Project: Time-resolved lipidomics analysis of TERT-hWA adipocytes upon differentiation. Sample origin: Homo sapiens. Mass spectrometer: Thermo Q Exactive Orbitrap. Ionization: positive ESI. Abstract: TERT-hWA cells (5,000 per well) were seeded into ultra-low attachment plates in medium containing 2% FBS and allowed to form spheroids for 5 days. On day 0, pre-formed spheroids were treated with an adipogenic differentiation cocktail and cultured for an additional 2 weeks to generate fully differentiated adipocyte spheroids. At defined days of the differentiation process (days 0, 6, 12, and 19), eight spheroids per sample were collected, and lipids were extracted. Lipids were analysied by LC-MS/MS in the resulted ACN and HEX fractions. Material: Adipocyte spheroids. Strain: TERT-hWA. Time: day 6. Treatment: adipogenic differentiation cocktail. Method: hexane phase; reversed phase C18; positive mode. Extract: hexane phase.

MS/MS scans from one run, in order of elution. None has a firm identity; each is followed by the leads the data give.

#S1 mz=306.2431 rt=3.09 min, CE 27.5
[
57.071 43 C4H9+
71.086 47 C5H11+
80.949 6
85.102 33 C6H13+
88.076 27 C4H10NO+
89.060 13
97.008 9
99.118 6 C7H15+
107.071 22
113.133 4 C8H17+
164.921 45
167.128 6
219.175 100 C15H23O+ (C4H9NO lost)
306.243 31 precursor
]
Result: Tentative composition C19H32NO2+. Estimated probability 0.83. The spectrum may be mixed.

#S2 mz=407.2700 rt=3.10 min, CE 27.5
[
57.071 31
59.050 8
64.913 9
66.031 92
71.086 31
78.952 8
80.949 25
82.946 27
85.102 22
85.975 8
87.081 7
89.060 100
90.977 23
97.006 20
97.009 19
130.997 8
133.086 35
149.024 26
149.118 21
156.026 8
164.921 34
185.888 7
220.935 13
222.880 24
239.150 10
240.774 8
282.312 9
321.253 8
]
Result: Low-mass fragments fit 149.118 C7H17O3+, 133.086 C6H13O3+, 89.060 C4H9O2+, 87.081 C5H11O+, 85.102 C6H13+, 71.086 C5H11+. Often a marker: 133.086 (polyethylene glycol unit), 89.060 (polyethylene glycol unit); isomers are possible. The spectrum may be mixed.

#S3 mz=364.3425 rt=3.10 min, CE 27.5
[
55.065 4
57.071 13 C4H9+
69.071 5 C5H9+
71.086 11 C5H11+
73.029 10 C3H5O2+
80.949 6
82.945 5
83.951 4
85.102 6 C6H13+
89.060 49
90.975 5
90.977 29
97.008 19
107.071 9 C4H11O3+
117.055 100 C5H9O3+
119.071 8 C5H11O3+
133.086 9
139.897 5
149.118 11 C7H17O3+
151.097 38 C6H15O4+
164.921 27
179.092 26
180.895 7
250.180 7
252.051 11
278.780 5
306.852 33
]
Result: Tentative composition C20H46NO4+. This scan alone may not settle the call. Estimated probability 0.72. The spectrum may be mixed.
Possible structures for C20H42O4 [M+NH4]+ (probability): 2-[2-(2-tetradecoxyethoxy)ethoxy]ethanol, CCCCCCCCCCCCCCOCCOCCOCCO, p=28% | not listed, p=72%
